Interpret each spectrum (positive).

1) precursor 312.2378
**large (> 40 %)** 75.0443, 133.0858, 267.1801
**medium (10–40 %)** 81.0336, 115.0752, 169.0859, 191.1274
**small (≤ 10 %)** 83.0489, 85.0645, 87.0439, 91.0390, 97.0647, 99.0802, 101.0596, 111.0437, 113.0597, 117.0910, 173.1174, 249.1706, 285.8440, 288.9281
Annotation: Ion C14H34NO6+, likely [M+NH4]+ of C14H30O6; structure open. Retention time: 2.2 min.
Assigned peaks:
75.0443 C3H7O2+
81.0336 C5H5O+
87.0439 C4H7O2+
91.0390 C3H7O3+
97.0647 C6H9O+
99.0802 C6H11O+
113.0597 C6H9O2+
115.0752 C6H11O2+
117.0910 C6H13O2+
133.0858 C6H13O3+
169.0859 C9H13O3+
267.1801 C12H27O6+

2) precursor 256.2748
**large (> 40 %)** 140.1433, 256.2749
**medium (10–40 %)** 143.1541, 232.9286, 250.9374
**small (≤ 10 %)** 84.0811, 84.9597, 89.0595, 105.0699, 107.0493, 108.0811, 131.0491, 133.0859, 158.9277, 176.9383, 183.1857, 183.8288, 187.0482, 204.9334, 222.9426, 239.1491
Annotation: By mass alone: 143.1541 C8H19N2+, 140.1433 C9H18N+. Candidate ion formulas, none certain: C15H34N3+ (37% of fragment height). Retention time: 2.5 min.

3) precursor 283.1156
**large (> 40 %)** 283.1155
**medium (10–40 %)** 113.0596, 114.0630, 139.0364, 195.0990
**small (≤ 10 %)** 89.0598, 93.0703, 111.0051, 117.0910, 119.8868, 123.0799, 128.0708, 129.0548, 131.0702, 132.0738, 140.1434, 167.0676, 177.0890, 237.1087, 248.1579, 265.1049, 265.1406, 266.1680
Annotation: Ion formula probably C12H20NaO6+. Retention time: 2.3 min.
Assigned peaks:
113.0596 C6H9O2+
117.0910 C6H13O2+
129.0548 C6H9O3+
131.0702 C6H11O3+
139.0364 C5H8NaO3+
167.0676 C7H12NaO3+
177.0890 C9H14NaO2+
195.0990 C9H16NaO3+
237.1087 C11H18NaO4+
265.1049 C12H18NaO5+
283.1155 precursor

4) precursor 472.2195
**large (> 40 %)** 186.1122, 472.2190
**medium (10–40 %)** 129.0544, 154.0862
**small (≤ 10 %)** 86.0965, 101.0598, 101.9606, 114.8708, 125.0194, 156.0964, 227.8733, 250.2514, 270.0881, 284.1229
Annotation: By mass alone: 154.0862 C8H12NO2+, 129.0544 C6H9O3+, 101.0598 C5H9O2+, 86.0965 C5H12N+. Retention time: 2.6 min.

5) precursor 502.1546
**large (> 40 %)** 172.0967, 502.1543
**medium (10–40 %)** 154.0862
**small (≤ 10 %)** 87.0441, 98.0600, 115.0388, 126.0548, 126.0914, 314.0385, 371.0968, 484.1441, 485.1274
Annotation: By mass alone: 172.0967 C8H14NO3+, 154.0862 C8H12NO2+, 126.0548 C6H8NO2+, 98.0600 C5H8NO+. Retention time: 2.3 min.

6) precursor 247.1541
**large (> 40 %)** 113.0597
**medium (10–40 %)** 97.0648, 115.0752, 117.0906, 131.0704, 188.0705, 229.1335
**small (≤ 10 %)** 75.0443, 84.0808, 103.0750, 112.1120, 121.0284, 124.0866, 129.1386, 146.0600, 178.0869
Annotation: Ion formula probably C12H23O5+. Retention time: 2.3 min.
Assigned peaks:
75.0443 C3H7O2+
97.0648 C6H9O+
113.0597 C6H9O2+
115.0752 C6H11O2+
117.0906 C6H13O2+
121.0284 C7H5O2+
131.0704 C6H11O3+

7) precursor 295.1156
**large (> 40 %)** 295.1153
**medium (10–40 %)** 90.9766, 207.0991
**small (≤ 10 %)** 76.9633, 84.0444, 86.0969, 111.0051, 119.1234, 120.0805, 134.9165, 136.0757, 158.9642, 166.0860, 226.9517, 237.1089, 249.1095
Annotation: Mass differences fit CH2O2 to 249.1095. By mass alone: 136.0757 C8H10NO+, 120.0805 C8H10N+, 86.0969 C5H12N+, 84.0444 C4H6NO+. Often a marker: 120.0805 (phenylalanine immonium); isomers are possible. Retention time: 2.3 min.

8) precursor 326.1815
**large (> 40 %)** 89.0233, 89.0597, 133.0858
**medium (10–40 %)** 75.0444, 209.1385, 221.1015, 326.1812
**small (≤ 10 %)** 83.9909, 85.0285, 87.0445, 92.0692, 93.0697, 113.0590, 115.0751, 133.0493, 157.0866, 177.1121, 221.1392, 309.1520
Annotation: Likely 1,3,6,9,12,15,18-heptaoxacycloicosan-2-one, O=C1OCCOCCOCCOCCOCCOCCO1 (C13H24O8, [M+NH4]+). Retention time: 2.5 min.
Chance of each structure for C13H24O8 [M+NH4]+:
1,3,6,9,12,15,18-heptaoxacycloicosan-2-one, O=C1OCCOCCOCCOCCOCCOCCO1, p=71%
something else, p=29%
Assigned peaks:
75.0444 C3H7O2+
85.0285 C4H5O2+
87.0445 C4H7O2+
89.0233 C3H5O3+
89.0597 C4H9O2+
113.0590 C6H9O2+
115.0751 C6H11O2+
133.0493 C5H9O4+
133.0858 C6H13O3+
157.0866 C8H13O3+
177.1121 C8H17O4+
209.1385 C9H21O5+
221.1015 C9H17O6+
221.1392 C10H21O5+
326.1812 precursor

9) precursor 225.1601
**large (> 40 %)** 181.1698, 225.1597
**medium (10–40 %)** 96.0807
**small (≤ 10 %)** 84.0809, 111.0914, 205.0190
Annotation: Ion formula probably C12H21N2O2+. Retention time: 2.4 min.
Assigned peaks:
84.0809 C5H10N+
96.0807 C6H10N+
181.1698 C11H21N2+
225.1597 precursor

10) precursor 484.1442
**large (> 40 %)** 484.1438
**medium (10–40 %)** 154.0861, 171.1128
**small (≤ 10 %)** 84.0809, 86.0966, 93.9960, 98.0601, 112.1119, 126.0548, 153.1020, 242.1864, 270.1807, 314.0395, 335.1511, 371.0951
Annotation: By mass alone: 171.1128 C8H15N2O2+, 154.0861 C8H12NO2+, 153.1020 C8H13N2O+, 126.0548 C6H8NO2+, 112.1119 C7H14N+, 98.0601 C5H8NO+, 86.0966 C5H12N+, 84.0809 C5H10N+. Retention time: 2.5 min.

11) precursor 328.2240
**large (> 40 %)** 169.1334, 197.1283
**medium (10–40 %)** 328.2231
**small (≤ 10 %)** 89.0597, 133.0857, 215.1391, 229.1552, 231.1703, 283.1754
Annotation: Ion formula probably C16H30N3O4+. Retention time: 2.3 min.
Assigned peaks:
169.1334 C9H17N2O+
197.1283 C10H17N2O2+
215.1391 C10H19N2O3+
231.1703 C11H23N2O3+
328.2231 precursor

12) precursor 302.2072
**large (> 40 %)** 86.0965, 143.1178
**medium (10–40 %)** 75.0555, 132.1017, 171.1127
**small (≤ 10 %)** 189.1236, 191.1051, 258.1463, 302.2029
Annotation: Tentatively Gly-Leu-Ile, CCC(C)C(NC(=O)C(CC(C)C)NC(=O)CN)C(=O)O or a related isomer (C14H27N3O4, [M+H]+). Retention time: 2.5 min.
Chance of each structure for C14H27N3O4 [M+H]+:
Gly-Ile-Ile, CCC(C)C(NC(=O)C(NC(=O)CN)C(C)CC)C(=O)O, p=17%
Gly-Leu-Ile, CCC(C)C(NC(=O)C(CC(C)C)NC(=O)CN)C(=O)O, p=5%
Gly-Ile-Leu, CCC(C)C(NC(=O)CN)C(=O)NC(CC(C)C)C(=O)O, p=4%
something else, p=74%
Assigned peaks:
75.0555 C2H7N2O+
86.0965 C5H12N+
132.1017 C6H14NO2+
143.1178 C7H15N2O+
171.1127 C8H15N2O2+
189.1236 C8H17N2O3+

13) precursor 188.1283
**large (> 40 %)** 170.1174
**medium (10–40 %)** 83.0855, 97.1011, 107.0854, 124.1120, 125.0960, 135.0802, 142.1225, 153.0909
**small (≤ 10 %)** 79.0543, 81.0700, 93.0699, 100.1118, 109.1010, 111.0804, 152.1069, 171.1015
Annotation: Tentatively 9-amino-9-oxononanoic acid, NC(=O)CCCCCCCC(=O)O (C9H17NO3, [M+H]+). Likely class: Fatty Acyls. Retention time: 2.4 min.
Chance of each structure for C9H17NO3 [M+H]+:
9-amino-9-oxononanoic acid, NC(=O)CCCCCCCC(=O)O, p=53%
8-amino-7-oxononanoic acid, CC(N)C(=O)CCCCCC(=O)O, p=7%
8-amino-2-methyl-8-oxooctanoic acid, CC(CCCCCC(N)=O)C(=O)O, p=5%
something else, p=35%
Assigned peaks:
79.0543 C6H7+
83.0855 C6H11+
93.0699 C7H9+
97.1011 C7H13+
107.0854 C8H11+
111.0804 C7H11O+
124.1120 C8H14N+
125.0960 C8H13O+
135.0802 C9H11O+
142.1225 C8H16NO+
152.1069 C9H14NO+
153.0909 C9H13O2+
170.1174 C9H16NO2+

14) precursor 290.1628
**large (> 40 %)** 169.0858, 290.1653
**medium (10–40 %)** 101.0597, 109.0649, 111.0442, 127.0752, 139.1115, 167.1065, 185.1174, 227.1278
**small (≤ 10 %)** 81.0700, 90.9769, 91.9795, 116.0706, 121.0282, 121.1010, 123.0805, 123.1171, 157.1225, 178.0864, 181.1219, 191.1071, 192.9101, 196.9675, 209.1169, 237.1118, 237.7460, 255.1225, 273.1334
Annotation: By mass alone: 157.1225 C9H17O2+, 139.1115 C9H15O+, 127.0752 C7H11O2+, 123.0805 C8H11O+, 121.1010 C9H13+, 111.0442 C6H7O2+, 109.0649 C7H9O+, 101.0597 C5H9O2+. Retention time: 2.4 min.

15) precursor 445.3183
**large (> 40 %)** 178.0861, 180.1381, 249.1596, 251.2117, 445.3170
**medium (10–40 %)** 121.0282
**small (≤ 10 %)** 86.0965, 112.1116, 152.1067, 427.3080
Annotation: Ion C25H41N4O3+, likely [M+H]+ of C25H40N4O3; structure open. Likely class: Benzene and substituted derivatives. Retention time: 2.5 min.
Assigned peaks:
86.0965 C5H12N+
121.0282 C7H5O2+
152.1067 C9H14NO+
178.0861 C10H12NO2+
180.1381 C11H18NO+
249.1596 C14H21N2O2+
251.2117 C15H27N2O+
445.3170 precursor

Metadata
Sample origin: Tunicata
Mass spectrometer: 6545 Q-TOF LC/MS
Study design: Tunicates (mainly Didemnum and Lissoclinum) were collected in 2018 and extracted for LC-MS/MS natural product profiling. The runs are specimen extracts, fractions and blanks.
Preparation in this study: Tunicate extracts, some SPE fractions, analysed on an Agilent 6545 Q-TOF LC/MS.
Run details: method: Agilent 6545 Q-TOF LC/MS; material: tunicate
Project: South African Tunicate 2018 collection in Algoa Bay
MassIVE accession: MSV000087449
